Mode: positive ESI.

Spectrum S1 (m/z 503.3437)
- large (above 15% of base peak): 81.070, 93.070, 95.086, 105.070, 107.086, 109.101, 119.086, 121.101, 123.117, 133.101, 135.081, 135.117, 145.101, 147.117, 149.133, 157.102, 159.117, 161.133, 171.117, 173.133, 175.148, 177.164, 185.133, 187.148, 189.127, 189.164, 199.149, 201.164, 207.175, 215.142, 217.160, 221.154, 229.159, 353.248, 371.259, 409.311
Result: Fragments with one fitting formula: 173.133 C13H17+, 171.117 C13H15+, 161.133 C12H17+, 159.117 C12H15+, 157.102 C12H13+, 149.133 C11H17+, 147.117 C11H15+, 145.101 C11H13+, 135.117 C10H15+, 133.101 C10H13+, 123.117 C9H15+, 119.086 C9H11+, 109.101 C8H13+, 107.086 C8H11+, 105.070 C8H9+, 95.086 C7H11+, 93.070 C7H9+, 81.070 C6H9+. No formula scored well. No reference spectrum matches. Elutes at 3.7 min.

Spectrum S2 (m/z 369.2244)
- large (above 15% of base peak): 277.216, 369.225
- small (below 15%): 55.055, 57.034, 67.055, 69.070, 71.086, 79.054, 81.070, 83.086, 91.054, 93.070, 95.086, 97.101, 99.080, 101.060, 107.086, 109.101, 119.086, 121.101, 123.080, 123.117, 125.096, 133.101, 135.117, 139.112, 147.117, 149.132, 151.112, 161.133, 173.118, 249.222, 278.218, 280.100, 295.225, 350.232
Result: Likely formula C18H34O6 ([M+Na]+, ion C18H34NaO6+). A better scan would help confirm this. Elutes at 3.7 min.
Fragment ions: m/z 369.225 C18H34NaO6+ precursor | m/z 295.225 C16H32NaO3+ (C2H2O3 lost) | m/z 249.222 C17H29O+ | m/z 173.118 C9H17O3+ | m/z 161.133 C12H17+ | m/z 151.112 C10H15O+ | m/z 149.132 C11H17+ | m/z 147.117 C11H15+ | m/z 139.112 C9H15O+ | m/z 135.117 C10H15+ | m/z 133.101 C10H13+ | m/z 125.096 C8H13O+ | m/z 123.117 C9H15+ | m/z 123.080 C8H11O+ | m/z 119.086 C9H11+ | m/z 109.101 C8H13+ | m/z 107.086 C8H11+ | m/z 101.060 C5H9O2+ | m/z 99.080 C6H11O+ | m/z 97.101 C7H13+ | m/z 95.086 C7H11+ | m/z 93.070 C7H9+ | m/z 91.054 C7H7+ | m/z 83.086 C6H11+ | m/z 81.070 C6H9+ | m/z 79.054 C6H7+ | m/z 71.086 C5H11+ | m/z 69.070 C5H9+ | m/z 67.055 C5H7+ | m/z 57.034 C3H5O+ | m/z 55.055 C4H7+

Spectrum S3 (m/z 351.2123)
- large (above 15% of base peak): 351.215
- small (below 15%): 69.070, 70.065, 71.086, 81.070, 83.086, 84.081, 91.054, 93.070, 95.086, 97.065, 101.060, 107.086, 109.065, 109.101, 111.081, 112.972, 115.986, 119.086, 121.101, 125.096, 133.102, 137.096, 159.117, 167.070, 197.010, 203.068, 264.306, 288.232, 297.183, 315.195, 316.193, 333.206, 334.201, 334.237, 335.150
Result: Fragments with one fitting formula: 159.117 C12H15+, 133.102 C10H13+, 119.086 C9H11+, 109.101 C8H13+, 107.086 C8H11+, 95.086 C7H11+, 93.070 C7H9+, 91.054 C7H7+, 84.081 C5H10N+, 83.086 C6H11+, 81.070 C6H9+, 71.086 C5H11+, 70.065 C4H8N+, 69.070 C5H9+. Commonly read as 91.054 (benzyl or tropylium), 84.081 (lysine or pipecolate immonium), 70.065 (proline immonium), though other structures fit. No formula scored well. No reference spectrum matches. Elutes at 3.7 min.

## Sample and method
Sample origin: Mus musculus
Instrument: Q Exactive
Sample: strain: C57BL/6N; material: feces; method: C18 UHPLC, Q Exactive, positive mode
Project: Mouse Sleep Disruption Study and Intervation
Tags: Sleep Disruption
Repository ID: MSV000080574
